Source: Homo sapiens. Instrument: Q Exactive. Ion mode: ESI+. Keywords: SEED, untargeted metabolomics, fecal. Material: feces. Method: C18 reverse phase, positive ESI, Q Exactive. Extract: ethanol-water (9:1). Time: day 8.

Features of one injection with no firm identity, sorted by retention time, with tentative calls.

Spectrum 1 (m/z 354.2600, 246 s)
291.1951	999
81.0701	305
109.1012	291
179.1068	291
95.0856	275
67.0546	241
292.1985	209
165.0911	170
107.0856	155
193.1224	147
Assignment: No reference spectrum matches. No formula scored well. Low-mass fragments fit 109.1012 C8H13+, 95.0856 C7H11+, 81.0701 C6H9+.

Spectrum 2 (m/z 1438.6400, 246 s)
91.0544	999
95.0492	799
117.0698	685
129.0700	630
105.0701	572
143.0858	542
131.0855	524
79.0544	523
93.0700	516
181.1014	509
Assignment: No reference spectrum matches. No formula scored well. Low-mass fragments fit 129.0700 C10H9+, 117.0698 C9H9+, 91.0544 C7H7+. Commonly read as 91.0544 (benzyl or tropylium), though other structures fit.

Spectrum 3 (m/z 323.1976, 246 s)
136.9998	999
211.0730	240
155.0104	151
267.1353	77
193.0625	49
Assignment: Main product ions: 211.0730 C7H16O5P+, 136.9998 C3H6O4P+. Likely butyl 3-dibutoxyphosphorylpropanoate, CCCCOC(=O)CCP(=O)(OCCCC)OCCCC (C15H31O5P, [M+H]+). Estimated probability 0.73.
Chance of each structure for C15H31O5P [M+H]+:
- 0.73 butyl 3-dibutoxyphosphorylpropanoate, CCCCOC(=O)CCP(=O)(OCCCC)OCCCC
- 0.27 none of these

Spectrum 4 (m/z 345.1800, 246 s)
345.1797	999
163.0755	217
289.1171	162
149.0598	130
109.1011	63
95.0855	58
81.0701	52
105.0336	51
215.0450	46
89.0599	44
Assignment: [M+Na]+ of C15H31O5P; best candidate, uncertain: butyl 3-dibutoxyphosphorylpropanoate, CCCCOC(=O)CCP(=O)(OCCCC)OCCCC. Another ion of the same compound would help confirm this. Estimated probability 0.68.

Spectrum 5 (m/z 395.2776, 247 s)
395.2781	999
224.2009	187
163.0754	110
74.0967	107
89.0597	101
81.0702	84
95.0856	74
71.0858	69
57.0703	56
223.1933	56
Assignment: Tentative composition C23H39O5+. Estimated probability 0.82.

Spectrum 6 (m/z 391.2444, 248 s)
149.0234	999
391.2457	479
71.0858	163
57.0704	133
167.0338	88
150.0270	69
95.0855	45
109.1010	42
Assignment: Ion C21H36NaO5+, likely [M+Na]+ of C21H36O5; structure open. This scan alone may not settle the call. Estimated probability 0.88.

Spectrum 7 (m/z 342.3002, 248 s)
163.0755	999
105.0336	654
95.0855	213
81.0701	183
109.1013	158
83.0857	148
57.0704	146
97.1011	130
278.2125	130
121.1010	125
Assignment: The ion is C20H40NO3+. Estimated probability 1.00.

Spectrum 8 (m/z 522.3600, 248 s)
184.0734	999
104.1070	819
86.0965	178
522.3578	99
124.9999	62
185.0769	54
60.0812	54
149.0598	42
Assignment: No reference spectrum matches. Ranked ion formulas (unconfirmed): C33H48NO4+ (score 0.13, explains 87%). Low-mass fragments fit 104.1070 C5H14NO+, 86.0965 C5H12N+, 60.0812 C3H10N+. Commonly read as 104.1070 (choline), though other structures fit.

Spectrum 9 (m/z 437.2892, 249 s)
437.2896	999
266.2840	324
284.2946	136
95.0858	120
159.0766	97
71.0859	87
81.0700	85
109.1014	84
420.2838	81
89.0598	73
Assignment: Tentative composition C25H41O6+. This scan alone may not settle the call. Estimated probability 0.81.

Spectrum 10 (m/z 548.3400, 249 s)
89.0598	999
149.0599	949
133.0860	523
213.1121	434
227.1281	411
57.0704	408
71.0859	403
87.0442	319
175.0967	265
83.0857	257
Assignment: Tentative composition C27H50NO10+.

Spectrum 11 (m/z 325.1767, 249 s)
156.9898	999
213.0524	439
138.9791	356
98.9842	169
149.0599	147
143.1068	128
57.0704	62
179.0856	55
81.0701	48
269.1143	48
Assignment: Assigned ions: 213.0524 C6H14O6P+, 156.9898 C2H6O6P+, 138.9791 C2H4O5P+, 98.9842 H4O4P+. Ion C14H30O6P+, likely [M+H]+ of C14H29O6P; structure open. Estimated probability 0.88.

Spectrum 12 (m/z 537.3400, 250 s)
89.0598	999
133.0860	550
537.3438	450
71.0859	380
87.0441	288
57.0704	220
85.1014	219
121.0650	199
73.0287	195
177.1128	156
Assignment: Tentative composition C30H49O8+. This scan alone may not settle the call. Estimated probability 0.88.

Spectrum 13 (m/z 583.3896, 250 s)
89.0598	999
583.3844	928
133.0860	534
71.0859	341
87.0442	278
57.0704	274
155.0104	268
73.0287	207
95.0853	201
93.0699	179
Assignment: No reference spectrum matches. No formula scored well. Low-mass fragments fit 89.0598 C4H9O2+, 87.0442 C4H7O2+, 71.0859 C5H11+. Commonly read as 89.0598 (polyethylene glycol unit), though other structures fit.

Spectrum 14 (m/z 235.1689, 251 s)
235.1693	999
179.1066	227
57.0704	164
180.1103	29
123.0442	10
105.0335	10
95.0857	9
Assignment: Main product ions: 179.1066 C11H15O2+, 123.0442 C7H7O2+, 105.0335 C7H5O+, 57.0704 C4H9+. Likely 3,5-Ditert-butyl-4-hydroxybenzaldehyde, CC(C)(C)c1cc(C=O)cc(C(C)(C)C)c1O (C15H22O2, [M+H]+). Estimated probability 0.87.
Chance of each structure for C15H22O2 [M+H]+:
- 0.87 3,5-Ditert-butyl-4-hydroxybenzaldehyde, CC(C)(C)c1cc(C=O)cc(C(C)(C)C)c1O
- 0.06 3,5-Di-tert-butylsalicylaldehyde, CC(C)(C)c1cc(C=O)c(O)c(C(C)(C)C)c1
- 0.07 none of these

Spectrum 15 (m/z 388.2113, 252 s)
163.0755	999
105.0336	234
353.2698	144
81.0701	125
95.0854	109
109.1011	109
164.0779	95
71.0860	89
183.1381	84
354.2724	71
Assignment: Assigned ions: 163.0755 C10H11O2+, 105.0336 C7H5O+. Tentative composition C22H30NO5+. Estimated probability 0.73.

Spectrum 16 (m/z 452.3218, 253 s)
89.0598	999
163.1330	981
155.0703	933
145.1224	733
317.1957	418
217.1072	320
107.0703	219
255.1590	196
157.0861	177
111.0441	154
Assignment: Likely Bis[2-(2-butoxyethoxy)ethyl] hexandioate, CCCCOCCOCCOC(=O)CCCCC(=O)OCCOCCOCCCC (C22H42O8, [M+NH4]+). Estimated probability 0.71.
Chance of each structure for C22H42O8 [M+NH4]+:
- 0.71 Bis[2-(2-butoxyethoxy)ethyl] hexandioate, CCCCOCCOCCOC(=O)CCCCC(=O)OCCOCCOCCCC
- 0.03 bis[2-(2-butoxyethoxy)ethyl] 2-propylpropanedioate, CCCCOCCOCCOC(=O)C(CCC)C(=O)OCCOCCOCCCC
- 0.26 none of these

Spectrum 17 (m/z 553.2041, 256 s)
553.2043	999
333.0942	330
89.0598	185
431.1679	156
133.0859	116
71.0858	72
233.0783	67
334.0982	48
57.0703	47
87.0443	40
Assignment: Tentative composition C28H34NaO10+. This scan alone may not settle the call. Estimated probability 0.68.

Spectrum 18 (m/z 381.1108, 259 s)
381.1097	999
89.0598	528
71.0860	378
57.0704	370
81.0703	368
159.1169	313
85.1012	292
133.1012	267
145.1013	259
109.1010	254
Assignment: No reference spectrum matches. Ranked ion formulas (unconfirmed): C17H21N2O6S+ (score 0.30, explains 100%). Low-mass fragments fit 89.0598 C4H9O2+, 71.0860 C5H11+, 57.0704 C4H9+. Commonly read as 89.0598 (polyethylene glycol unit), though other structures fit.

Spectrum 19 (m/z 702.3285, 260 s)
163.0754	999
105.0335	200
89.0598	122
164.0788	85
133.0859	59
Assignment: [2M+NH4]+ of C20H22O5; best candidate, uncertain: Di(propylene glycol) dibenzoate, CC(COCC(C)OC(=O)c1ccccc1)OC(=O)c1ccccc1. Another ion of the same compound would help confirm this. Estimated probability 0.56.

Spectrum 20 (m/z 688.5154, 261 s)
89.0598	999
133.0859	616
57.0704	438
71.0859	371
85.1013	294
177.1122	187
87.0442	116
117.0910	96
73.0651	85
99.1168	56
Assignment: Tentatively CCCCCCCCCCCCOCCOCCOCCOCCOCCOCCOCCOCCOCCOCCOCCO or a related isomer (C34H70O12, [M+NH4]+). Likely class: Organooxygen compounds. Estimated probability 0.57.
Chance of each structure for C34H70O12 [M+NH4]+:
- 0.57 CCCCCCCCCCCCOCCOCCOCCOCCOCCOCCOCCOCCOCCOCCOCCO
- 0.43 none of these

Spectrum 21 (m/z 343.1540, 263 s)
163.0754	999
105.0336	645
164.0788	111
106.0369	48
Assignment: [M+H]+ of C20H22O5; best candidate, uncertain: Di(propylene glycol) dibenzoate, CC(COCC(C)OC(=O)c1ccccc1)OC(=O)c1ccccc1. Estimated probability 0.61.
Chance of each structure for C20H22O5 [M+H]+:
- 0.61 Di(propylene glycol) dibenzoate, CC(COCC(C)OC(=O)c1ccccc1)OC(=O)c1ccccc1
- 0.11 2-(2-benzoyloxypropoxy)propyl benzoate, CC(COC(=O)c1ccccc1)OCC(C)OC(=O)c1ccccc1
- 0.10 3-(3-benzoyloxypropoxy)propyl benzoate, O=C(OCCCOCCCOC(=O)c1ccccc1)c1ccccc1
- 0.09 2-(1-benzoyloxypropan-2-yloxy)propyl benzoate, CC(COC(=O)c1ccccc1)OC(C)COC(=O)c1ccccc1
- 0.09 none of these

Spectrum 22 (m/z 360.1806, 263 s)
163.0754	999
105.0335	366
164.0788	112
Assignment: [M+NH4]+ of C20H22O5; best candidate, uncertain: Di(propylene glycol) dibenzoate, CC(COCC(C)OC(=O)c1ccccc1)OC(=O)c1ccccc1. Likely class: Benzene and substituted derivatives. Estimated probability 0.63.
Chance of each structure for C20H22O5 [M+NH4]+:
- 0.63 Di(propylene glycol) dibenzoate, CC(COCC(C)OC(=O)c1ccccc1)OC(=O)c1ccccc1
- 0.14 2-(2-benzoyloxypropoxy)propyl benzoate, CC(COC(=O)c1ccccc1)OCC(C)OC(=O)c1ccccc1
- 0.06 2-(1-benzoyloxypropan-2-yloxy)propyl benzoate, CC(COC(=O)c1ccccc1)OC(C)COC(=O)c1ccccc1
- 0.04 3-(3-benzoyloxypropoxy)propyl benzoate, O=C(OCCCOCCCOC(=O)c1ccccc1)c1ccccc1
- 0.13 none of these

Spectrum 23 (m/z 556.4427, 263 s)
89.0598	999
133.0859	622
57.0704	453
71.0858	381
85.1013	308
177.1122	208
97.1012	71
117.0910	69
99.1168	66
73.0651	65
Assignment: Likely Octaethylene glycol monododecyl ether, CCCCCCCCCCCCOCCOCCOCCOCCOCCOCCOCCOCCO or a close isomer (C28H58O9, [M+NH4]+). Estimated probability 0.73.
Chance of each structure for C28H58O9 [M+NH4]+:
- 0.73 Octaethylene glycol monododecyl ether, CCCCCCCCCCCCOCCOCCOCCOCCOCCOCCOCCOCCO
- 0.27 none of these

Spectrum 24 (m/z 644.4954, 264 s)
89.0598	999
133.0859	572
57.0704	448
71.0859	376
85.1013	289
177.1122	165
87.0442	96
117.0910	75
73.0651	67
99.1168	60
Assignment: Fragment formulas: 133.0859 C6H13O3+, 89.0598 C4H9O2+. Tentatively CCCCCCCCCCCCOCCOCCOCCOCCOCCOCCOCCOCCOCCOCCO or a related isomer (C32H66O11, [M+NH4]+). Likely class: Organooxygen compounds. Estimated probability 0.54.
Chance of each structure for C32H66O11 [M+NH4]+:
- 0.54 CCCCCCCCCCCCOCCOCCOCCOCCOCCOCCOCCOCCOCCOCCO
- 0.46 none of these

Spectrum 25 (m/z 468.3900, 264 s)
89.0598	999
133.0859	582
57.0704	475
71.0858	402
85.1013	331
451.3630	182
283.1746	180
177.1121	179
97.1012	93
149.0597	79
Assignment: Tentatively Hexaethylene glycol monododecyl ether, CCCCCCCCCCCCOCCOCCOCCOCCOCCOCCO or a related isomer (C24H50O7, [M+NH4]+). Estimated probability 0.57.
Chance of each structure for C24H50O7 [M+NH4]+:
- 0.57 Hexaethylene glycol monododecyl ether, CCCCCCCCCCCCOCCOCCOCCOCCOCCOCCO
- 0.43 none of these

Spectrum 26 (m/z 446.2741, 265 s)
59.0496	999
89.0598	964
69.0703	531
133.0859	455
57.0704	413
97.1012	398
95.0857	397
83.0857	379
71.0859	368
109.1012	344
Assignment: Fragments: 89.0598 C4H9O2+, 69.0703 C5H9+, 59.0496 C3H7O+. Tentative composition C22H40NO8+. Estimated probability 0.68.

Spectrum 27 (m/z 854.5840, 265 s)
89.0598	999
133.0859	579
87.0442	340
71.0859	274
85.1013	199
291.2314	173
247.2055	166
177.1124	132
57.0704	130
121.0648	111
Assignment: Tentatively CCCCCCCCCc1ccc(OCCOCCOCCOCCOCCOCCOCCOCCOCCOCCOCCOCCOCCOCCO)cc1 or a related isomer (C43H80O15, [M+NH4]+). Estimated probability 0.52.
Chance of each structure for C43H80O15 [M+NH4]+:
- 0.33 CCCCCCCCCc1ccc(OCCOCCOCCOCCOCCOCCOCCOCCOCCOCCOCCOCCOCCOCCO)cc1
- 0.06 CCC(C)CCC(CC)c1ccc(OCCOCCOCCOCCOCCOCCOCCOCCOCCOCCOCCOCCOCCOCCO)cc1
- 0.04 CCCCCCC(C)(C)c1ccc(OCCOCCOCCOCCOCCOCCOCCOCCOCCOCCOCCOCCOCCOCCO)cc1
- 0.57 none of these

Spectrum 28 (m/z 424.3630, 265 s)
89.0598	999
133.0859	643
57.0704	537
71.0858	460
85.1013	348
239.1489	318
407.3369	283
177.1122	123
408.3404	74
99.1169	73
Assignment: Peaks explained: 407.3369 C22H47O6+, 239.1489 C10H23O6+, 99.1169 C7H15+, 85.1013 C6H13+, 71.0858 C5H11+, 57.0704 C4H9+. Tentatively Laureth-5, CCCCCCCCCCCCOCCOCCOCCOCCOCCO or a related isomer (C22H46O6, [M+NH4]+). Estimated probability 0.69.
Chance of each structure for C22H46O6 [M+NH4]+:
- 0.69 Laureth-5, CCCCCCCCCCCCOCCOCCOCCOCCOCCO
- 0.07 CCCCCC(C)CCCCCOCCOCCOCCOCCOCCO
- 0.06 CCCCCCCCC(C)CCOCCOCCOCCOCCOCCO
- 0.03 CCCCCCC(C)CCCCOCCOCCOCCOCCOCCO
- 0.15 none of these

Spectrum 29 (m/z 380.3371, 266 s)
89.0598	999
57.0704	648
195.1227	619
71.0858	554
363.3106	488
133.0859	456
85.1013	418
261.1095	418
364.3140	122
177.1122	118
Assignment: Likely 3,6,9,12-Tetraoxatetracosan-1-ol, CCCCCCCCCCCCOCCOCCOCCOCCO or a close isomer (C20H42O5, [M+NH4]+). Estimated probability 0.78.
Chance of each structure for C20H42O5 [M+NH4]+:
- 0.78 3,6,9,12-Tetraoxatetracosan-1-ol, CCCCCCCCCCCCOCCOCCOCCOCCO
- 0.05 2-[2-[2-[2-(5-methylundecoxy)ethoxy]ethoxy]ethoxy]ethanol, CCCCCCC(C)CCCCOCCOCCOCCOCCO
- 0.17 none of these

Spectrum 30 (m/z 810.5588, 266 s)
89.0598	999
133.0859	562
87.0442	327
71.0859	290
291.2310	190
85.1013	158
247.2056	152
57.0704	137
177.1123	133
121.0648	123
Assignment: Tentatively CCCCCCCCCc1ccc(OCCOCCOCCOCCOCCOCCOCCOCCOCCOCCOCCOCCOCCO)cc1 or a related isomer (C41H76O14, [M+NH4]+). Estimated probability 0.52.
Chance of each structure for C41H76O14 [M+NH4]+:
- 0.23 CCCCCCCCCc1ccc(OCCOCCOCCOCCOCCOCCOCCOCCOCCOCCOCCOCCOCCO)cc1
- 0.05 CCCCCCC(C)(C)c1ccc(OCCOCCOCCOCCOCCOCCOCCOCCOCCOCCOCCOCCOCCO)cc1
- 0.05 CCC(C)CCC(CC)c1ccc(OCCOCCOCCOCCOCCOCCOCCOCCOCCOCCOCCOCCOCCO)cc1
- 0.03 CCCCCC(C)(CC)c1ccc(OCCOCCOCCOCCOCCOCCOCCOCCOCCOCCOCCOCCOCCO)cc1
- 0.64 none of these

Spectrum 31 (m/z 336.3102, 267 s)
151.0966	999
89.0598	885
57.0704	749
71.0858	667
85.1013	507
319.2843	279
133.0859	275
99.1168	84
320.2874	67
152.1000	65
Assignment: Fragment formulas: 151.0966 C6H15O4+, 71.0858 C5H11+, 57.0704 C4H9+. Likely Triethylene Glycol Monododecyl Ether, CCCCCCCCCCCCOCCOCCOCCO or a close isomer (C18H38O4, [M+NH4]+). Likely class: Organooxygen compounds. Estimated probability 0.79.
Chance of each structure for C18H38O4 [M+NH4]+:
- 0.79 Triethylene Glycol Monododecyl Ether, CCCCCCCCCCCCOCCOCCOCCO
- 0.03 2-[2-[2-(10-methylundecoxy)ethoxy]ethoxy]ethanol, CC(C)CCCCCCCCCOCCOCCOCCO
- 0.18 none of these

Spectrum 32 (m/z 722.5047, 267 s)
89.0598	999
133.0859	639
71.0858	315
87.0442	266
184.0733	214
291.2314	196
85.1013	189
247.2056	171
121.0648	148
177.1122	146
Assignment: Fragments: 133.0859 C6H13O3+, 89.0598 C4H9O2+, 87.0442 C4H7O2+, 71.0858 C5H11+. Tentatively CCCCCCCCCc1ccc(OCCOCCOCCOCCOCCOCCOCCOCCOCCOCCOCCO)cc1 or a related isomer (C37H68O12, [M+NH4]+). Likely class: Phenol ethers. Estimated probability 0.52.
Chance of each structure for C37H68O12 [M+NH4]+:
- 0.37 CCCCCCCCCc1ccc(OCCOCCOCCOCCOCCOCCOCCOCCOCCOCCOCCO)cc1
- 0.11 CCCCCCC(C)(C)c1ccc(OCCOCCOCCOCCOCCOCCOCCOCCOCCOCCOCCO)cc1
- 0.06 CCC(C)CCC(CC)c1ccc(OCCOCCOCCOCCOCCOCCOCCOCCOCCOCCOCCO)cc1
- 0.46 none of these

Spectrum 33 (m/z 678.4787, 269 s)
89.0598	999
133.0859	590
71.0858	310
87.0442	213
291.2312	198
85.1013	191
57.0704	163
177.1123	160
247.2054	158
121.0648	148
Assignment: Tentatively CCCCCCCCCc1ccc(OCCOCCOCCOCCOCCOCCOCCOCCOCCOCCO)cc1 or a related isomer (C35H64O11, [M+NH4]+). Estimated probability 0.52.
Chance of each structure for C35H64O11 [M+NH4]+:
- 0.17 CCCCCCCCCc1ccc(OCCOCCOCCOCCOCCOCCOCCOCCOCCOCCO)cc1
- 0.14 CCCCCCC(C)(C)c1ccc(OCCOCCOCCOCCOCCOCCOCCOCCOCCOCCO)cc1
- 0.06 CC(C)CC(C)CC(C)c1ccc(OCCOCCOCCOCCOCCOCCOCCOCCOCCOCCO)cc1
- 0.63 none of these

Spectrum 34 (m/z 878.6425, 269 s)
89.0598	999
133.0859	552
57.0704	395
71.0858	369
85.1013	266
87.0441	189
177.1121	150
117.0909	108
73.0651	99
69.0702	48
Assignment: Assigned ions: 133.0859 C6H13O3+, 89.0598 C4H9O2+, 87.0441 C4H7O2+, 85.1013 C6H13+, 71.0858 C5H11+, 57.0704 C4H9+. Tentatively CCCCCCCCCCCCCOCCOCCOCCOCCOCCOCCOCCOCCOCCOCCOCCOCCOCCOCCOCCO or a related isomer (C43H88O16, [M+NH4]+). Estimated probability 0.51.
Chance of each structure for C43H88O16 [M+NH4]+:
- 0.28 CCCCCCCCCCCCCOCCOCCOCCOCCOCCOCCOCCOCCOCCOCCOCCOCCOCCOCCOCCO
- 0.07 CC(C)CCCCCCCCCCOCCOCCOCCOCCOCCOCCOCCOCCOCCOCCOCCOCCOCCOCCOCCO
- 0.65 none of these
